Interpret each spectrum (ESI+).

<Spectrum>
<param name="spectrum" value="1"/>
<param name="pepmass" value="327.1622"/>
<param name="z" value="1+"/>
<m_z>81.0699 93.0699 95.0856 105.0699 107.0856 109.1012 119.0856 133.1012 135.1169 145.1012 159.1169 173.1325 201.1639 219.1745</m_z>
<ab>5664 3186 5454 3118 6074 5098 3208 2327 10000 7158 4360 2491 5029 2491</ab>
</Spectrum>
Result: Formula candidates: C17H27O4S+ (score 0.68, explains 100%); C20H24ClN2+ (score 0.31, explains 89%). The first would be C17H26O4S as [M+H]+. Under C17H27O4S+: fragments: 219.1745 C15H23O+, 201.1639 C15H21+, 173.1325 C13H17+, 159.1169 C12H15+, 145.1012 C11H13+, 135.1169 C10H15+, 133.1012 C10H13+, 119.0856 C9H11+, 109.1012 C8H13+, 107.0856 C8H11+, 105.0699 C8H9+, 95.0856 C7H11+, 93.0699 C7H9+, 81.0699 C6H9+. Retention 252 s.

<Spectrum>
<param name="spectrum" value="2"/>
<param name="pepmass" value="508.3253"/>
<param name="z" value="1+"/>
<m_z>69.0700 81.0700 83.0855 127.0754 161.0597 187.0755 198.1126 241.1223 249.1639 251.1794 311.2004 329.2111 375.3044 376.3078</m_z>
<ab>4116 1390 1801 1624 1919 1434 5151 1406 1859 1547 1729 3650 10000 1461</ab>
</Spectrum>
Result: By mass alone: 127.0754 C7H11O2+, 83.0855 C6H11+, 81.0700 C6H9+, 69.0700 C5H9+. Retention 396 s.

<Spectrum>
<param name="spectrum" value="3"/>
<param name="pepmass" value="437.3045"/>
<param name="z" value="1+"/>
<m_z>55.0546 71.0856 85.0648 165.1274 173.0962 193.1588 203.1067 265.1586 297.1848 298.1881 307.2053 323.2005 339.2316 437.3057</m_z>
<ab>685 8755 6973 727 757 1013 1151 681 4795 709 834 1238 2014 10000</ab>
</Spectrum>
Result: Best ion formula, uncertain: C29H41O3+. (p = 0.66). Retention 375 s.
Assigned peaks: 55.0546 = C4H7+ | 71.0856 = C5H11+ | 85.0648 = C5H9O+ | 165.1274 = C11H17O+ | 173.0962 = C12H13O+ | 193.1588 = C13H21O+ | 203.1067 = C13H15O2+ | 265.1586 = C19H21O+ | 297.1848 = C20H25O2+ | 307.2053 = C22H27O+ | 323.2005 = C22H27O2+ | 339.2316 = C23H31O2+ | 437.3057 = C29H41O3+ precursor

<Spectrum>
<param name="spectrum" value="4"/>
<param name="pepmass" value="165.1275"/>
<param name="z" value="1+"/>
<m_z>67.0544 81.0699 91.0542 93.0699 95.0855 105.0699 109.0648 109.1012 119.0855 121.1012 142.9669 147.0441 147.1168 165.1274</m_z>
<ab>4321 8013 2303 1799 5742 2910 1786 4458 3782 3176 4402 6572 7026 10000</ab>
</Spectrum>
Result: Ion C11H17O+, likely [M+H]+ of C11H16O; structure open. Likely class: Organooxygen compounds. (p = 0.78). Retention 10 s.
Assigned peaks: 67.0544 = C5H7+ | 81.0699 = C6H9+ | 91.0542 = C7H7+ | 93.0699 = C7H9+ | 95.0855 = C7H11+ | 105.0699 = C8H9+ | 109.0648 = C7H9O+ | 109.1012 = C8H13+ | 119.0855 = C9H11+ | 147.1168 = C11H15+ | 165.1274 = C11H17O+ precursor
Candidates for C11H16O [M+H]+, with the chance of each: bicyclo[5.3.1]undec-7-en-2-one, O=C1CCCCC2=CCCC1C2 (0.10) | none of these (0.90)

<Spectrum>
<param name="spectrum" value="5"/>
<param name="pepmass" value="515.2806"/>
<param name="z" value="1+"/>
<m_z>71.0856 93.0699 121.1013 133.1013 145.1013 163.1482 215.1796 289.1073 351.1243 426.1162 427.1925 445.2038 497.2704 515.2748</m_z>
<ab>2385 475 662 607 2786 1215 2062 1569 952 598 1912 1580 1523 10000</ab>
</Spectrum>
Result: Precursor loses H2O to 497.2704. By mass alone: 163.1482 C12H19+, 145.1013 C11H13+, 133.1013 C10H13+, 93.0699 C7H9+, 71.0856 C5H11+. Formula candidates: C34H35N4O+ (score 0.19, explains 86%). Retention 247 s.

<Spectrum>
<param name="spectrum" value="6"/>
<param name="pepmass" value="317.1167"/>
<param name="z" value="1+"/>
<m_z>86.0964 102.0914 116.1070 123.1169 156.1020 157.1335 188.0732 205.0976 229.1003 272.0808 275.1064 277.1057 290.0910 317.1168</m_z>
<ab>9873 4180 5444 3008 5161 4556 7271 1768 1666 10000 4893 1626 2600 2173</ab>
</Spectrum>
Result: Ion C13H21N2O5S+, likely [M+H]+ of C13H20N2O5S; structure open. Likely class: Carboxylic acids and derivatives. (p = 0.91). Retention 172 s.
Assigned peaks: 86.0964 = C5H12N+ | 102.0914 = C5H12NO+ | 116.1070 = C6H14NO+ | 123.1169 = C9H15+ | 156.1020 = C8H14NO2+ | 157.1335 = C8H17N2O+ | 188.0732 = C8H14NO2S+ | 205.0976 = C11H13N2O2+ | 229.1003 = C10H17N2O2S+ | 275.1064 = C11H19N2O4S+ | 317.1168 = C13H21N2O5S+ precursor

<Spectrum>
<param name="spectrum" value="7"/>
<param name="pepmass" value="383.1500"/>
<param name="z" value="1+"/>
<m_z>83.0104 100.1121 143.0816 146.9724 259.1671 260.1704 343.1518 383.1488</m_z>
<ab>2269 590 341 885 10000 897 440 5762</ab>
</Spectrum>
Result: By mass alone: 100.1121 C6H14N+. Formula candidates: C20H25ClN2NaO2+ (score 0.12, explains 83%). Retention 268 s.

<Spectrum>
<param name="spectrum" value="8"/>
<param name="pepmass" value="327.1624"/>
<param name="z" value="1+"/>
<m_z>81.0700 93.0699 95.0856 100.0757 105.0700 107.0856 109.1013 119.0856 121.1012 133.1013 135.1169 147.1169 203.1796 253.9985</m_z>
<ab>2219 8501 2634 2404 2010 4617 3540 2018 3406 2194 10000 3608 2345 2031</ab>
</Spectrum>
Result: Best ion formula, uncertain: C17H27O4S+. (p = 0.59). Retention 290 s.
Assigned peaks: 81.0700 = C6H9+ | 93.0699 = C7H9+ | 95.0856 = C7H11+ | 105.0700 = C8H9+ | 107.0856 = C8H11+ | 109.1013 = C8H13+ | 119.0856 = C9H11+ | 133.1013 = C10H13+ | 135.1169 = C10H15+ | 147.1169 = C11H15+ | 203.1796 = C15H23+

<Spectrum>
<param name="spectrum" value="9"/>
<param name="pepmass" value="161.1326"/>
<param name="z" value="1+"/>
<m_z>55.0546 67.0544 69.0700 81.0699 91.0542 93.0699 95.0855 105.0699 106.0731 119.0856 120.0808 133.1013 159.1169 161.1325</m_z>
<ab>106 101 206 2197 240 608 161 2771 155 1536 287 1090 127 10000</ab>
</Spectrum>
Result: The ion at 81.0699 would be the monomer if this is a proton-bound dimer. Precursor loses C2H4 to 133.1013, C3H6 to 119.0856, C4H8 to 105.0699, C5H8 to 93.0699. Formula candidates: C12H17+ (score 0.74, explains 80%). Under C12H17+: fragments: 133.1013 C10H13+, 119.0856 C9H11+, 105.0699 C8H9+, 95.0855 C7H11+, 93.0699 C7H9+, 91.0542 C7H7+, 81.0699 C6H9+, 69.0700 C5H9+. Retention 180 s.

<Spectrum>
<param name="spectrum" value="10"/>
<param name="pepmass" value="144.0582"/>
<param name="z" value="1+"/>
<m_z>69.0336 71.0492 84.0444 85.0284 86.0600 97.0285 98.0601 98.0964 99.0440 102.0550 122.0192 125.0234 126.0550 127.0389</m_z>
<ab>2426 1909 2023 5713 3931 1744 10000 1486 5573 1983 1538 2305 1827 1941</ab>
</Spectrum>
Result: No annotation. Retention 19 s.

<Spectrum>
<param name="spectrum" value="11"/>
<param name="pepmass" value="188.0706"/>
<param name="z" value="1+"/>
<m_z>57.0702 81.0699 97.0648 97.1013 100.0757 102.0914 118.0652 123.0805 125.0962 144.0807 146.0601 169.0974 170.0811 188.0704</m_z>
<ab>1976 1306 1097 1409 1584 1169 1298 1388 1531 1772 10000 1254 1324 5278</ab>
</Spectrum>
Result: Composition C11H10NO2+; not identified further. Retention 43 s.

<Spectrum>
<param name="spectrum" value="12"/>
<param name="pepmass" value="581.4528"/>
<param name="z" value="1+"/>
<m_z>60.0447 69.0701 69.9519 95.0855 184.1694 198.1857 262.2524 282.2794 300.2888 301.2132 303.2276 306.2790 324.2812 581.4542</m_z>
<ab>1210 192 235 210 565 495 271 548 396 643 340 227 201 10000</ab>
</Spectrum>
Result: Ion C36H62NaO4+, likely [M+Na]+ of C36H62O4; structure open. Retention 624 s.

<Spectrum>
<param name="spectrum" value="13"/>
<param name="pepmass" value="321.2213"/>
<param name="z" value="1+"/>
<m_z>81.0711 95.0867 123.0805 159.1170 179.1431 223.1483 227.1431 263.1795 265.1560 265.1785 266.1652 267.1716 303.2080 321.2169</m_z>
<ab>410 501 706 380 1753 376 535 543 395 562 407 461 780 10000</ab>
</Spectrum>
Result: By mass alone: 159.1170 C12H15+, 123.0805 C8H11O+. Retention 460 s.

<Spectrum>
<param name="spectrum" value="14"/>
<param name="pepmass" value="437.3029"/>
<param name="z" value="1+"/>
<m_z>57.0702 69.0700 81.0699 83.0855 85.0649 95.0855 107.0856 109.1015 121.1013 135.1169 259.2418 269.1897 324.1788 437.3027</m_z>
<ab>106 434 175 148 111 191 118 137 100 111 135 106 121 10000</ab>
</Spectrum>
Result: Best ion formula, uncertain: C27H42NaO3+. (p = 0.68). Retention 491 s.
Assigned peaks: 57.0702 = C4H9+ | 69.0700 = C5H9+ | 81.0699 = C6H9+ | 83.0855 = C6H11+ | 85.0649 = C5H9O+ | 95.0855 = C7H11+ | 107.0856 = C8H11+ | 109.1015 = C8H13+ | 135.1169 = C10H15+ | 259.2418 = C19H31+ | 269.1897 = C19H25O+ | 437.3027 = C27H42NaO3+ precursor

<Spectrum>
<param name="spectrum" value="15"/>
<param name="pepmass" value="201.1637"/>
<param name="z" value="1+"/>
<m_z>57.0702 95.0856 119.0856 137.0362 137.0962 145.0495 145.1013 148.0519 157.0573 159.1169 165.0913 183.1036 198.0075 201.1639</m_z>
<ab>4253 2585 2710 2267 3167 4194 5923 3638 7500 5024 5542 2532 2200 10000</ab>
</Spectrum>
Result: Precursor loses C3H6 to 159.1169, C4H8 to 145.1013. By mass alone: 159.1169 C12H15+, 145.1013 C11H13+, 119.0856 C9H11+, 95.0856 C7H11+, 57.0702 C4H9+. Retention 182 s.

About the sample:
Organism: Alternaria
MS platform: Q Exactive
Preparation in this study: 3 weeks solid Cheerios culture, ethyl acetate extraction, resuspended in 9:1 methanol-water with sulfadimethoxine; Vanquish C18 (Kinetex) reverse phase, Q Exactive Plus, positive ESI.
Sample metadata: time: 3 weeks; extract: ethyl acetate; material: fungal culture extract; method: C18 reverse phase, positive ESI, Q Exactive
Study: Chemical and Genetic Fungal Diversity
Accession: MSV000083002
